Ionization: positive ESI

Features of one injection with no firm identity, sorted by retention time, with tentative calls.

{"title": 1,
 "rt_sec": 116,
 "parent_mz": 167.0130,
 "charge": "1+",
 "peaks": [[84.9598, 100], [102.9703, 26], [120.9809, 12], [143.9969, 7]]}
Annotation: Likely inorganic or metal-containing ion.

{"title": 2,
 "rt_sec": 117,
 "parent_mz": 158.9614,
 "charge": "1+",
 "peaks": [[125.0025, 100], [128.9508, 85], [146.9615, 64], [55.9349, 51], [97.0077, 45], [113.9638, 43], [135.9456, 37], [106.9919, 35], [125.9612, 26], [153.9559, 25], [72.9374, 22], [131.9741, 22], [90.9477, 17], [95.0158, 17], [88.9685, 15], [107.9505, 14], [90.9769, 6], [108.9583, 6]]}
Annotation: Likely inorganic or metal-containing ion.

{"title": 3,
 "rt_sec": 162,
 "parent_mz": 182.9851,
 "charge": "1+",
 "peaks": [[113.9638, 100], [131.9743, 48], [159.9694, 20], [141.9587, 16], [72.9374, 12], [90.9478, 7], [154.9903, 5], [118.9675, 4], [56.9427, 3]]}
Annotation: Likely inorganic or metal-containing ion.

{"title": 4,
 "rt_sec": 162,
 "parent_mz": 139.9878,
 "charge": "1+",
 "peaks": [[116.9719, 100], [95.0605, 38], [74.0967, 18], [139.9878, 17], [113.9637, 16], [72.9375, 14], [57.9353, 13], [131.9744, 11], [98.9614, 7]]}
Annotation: Likely inorganic or metal-containing ion.

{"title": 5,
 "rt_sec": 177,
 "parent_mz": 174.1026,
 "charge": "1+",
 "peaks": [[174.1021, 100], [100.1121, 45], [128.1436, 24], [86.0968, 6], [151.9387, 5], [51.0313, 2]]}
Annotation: The ion is C10H12N3+. This scan alone may not settle the call.

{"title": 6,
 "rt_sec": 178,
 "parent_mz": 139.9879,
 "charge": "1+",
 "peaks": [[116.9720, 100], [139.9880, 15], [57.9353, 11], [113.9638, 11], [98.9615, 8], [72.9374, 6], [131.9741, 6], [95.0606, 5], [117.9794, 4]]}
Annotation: Likely inorganic or metal-containing ion.

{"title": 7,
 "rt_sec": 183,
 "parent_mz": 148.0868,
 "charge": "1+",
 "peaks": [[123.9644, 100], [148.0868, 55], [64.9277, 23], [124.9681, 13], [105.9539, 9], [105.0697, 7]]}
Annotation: Tentative composition C8H10N3+. Another ion of the same compound would help confirm this. Much of the strong signal is not assigned to this ion.

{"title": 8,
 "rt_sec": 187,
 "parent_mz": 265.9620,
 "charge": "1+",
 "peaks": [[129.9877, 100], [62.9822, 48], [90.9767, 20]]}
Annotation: Likely inorganic or metal-containing ion.

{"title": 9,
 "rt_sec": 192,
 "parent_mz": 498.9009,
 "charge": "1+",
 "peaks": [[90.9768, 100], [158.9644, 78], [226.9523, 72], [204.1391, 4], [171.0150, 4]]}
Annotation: Probably not a sample metabolite as such: salt cluster ion, C7H3O10F6Na6+.

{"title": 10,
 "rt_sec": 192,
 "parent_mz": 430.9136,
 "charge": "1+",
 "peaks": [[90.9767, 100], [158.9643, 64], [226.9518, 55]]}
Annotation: Probably not a sample metabolite as such: salt cluster ion, C6H6O12Na7+.

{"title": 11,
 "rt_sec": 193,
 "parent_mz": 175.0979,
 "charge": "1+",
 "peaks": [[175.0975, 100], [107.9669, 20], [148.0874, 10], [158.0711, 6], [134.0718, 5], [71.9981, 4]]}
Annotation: Neutral losses: NH3 to 158.0711, HCN to 148.0874. C9H11N4+; most likely C9H10N4 as [M+H]+. No structure assigned.

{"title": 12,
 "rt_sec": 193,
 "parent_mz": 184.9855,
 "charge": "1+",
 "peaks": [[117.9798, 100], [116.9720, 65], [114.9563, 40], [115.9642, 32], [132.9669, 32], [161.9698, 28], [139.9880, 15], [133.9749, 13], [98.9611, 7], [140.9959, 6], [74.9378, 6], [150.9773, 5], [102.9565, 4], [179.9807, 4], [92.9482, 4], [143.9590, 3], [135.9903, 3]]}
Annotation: Likely inorganic or metal-containing ion.

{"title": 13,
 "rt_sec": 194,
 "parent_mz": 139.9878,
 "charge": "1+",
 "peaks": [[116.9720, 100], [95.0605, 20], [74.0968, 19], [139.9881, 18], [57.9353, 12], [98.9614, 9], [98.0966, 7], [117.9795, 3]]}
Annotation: Probably not a sample metabolite as such: nickel adduct ion, NiC4H6N2+.

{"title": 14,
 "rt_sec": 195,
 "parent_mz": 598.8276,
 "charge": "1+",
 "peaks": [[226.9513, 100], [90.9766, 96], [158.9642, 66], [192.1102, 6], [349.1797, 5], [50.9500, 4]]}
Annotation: Likely inorganic or metal-containing ion.

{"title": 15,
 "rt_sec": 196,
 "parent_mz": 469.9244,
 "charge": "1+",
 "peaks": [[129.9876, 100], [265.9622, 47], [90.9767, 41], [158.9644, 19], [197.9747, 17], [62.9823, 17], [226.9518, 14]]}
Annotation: Likely inorganic or metal-containing ion.
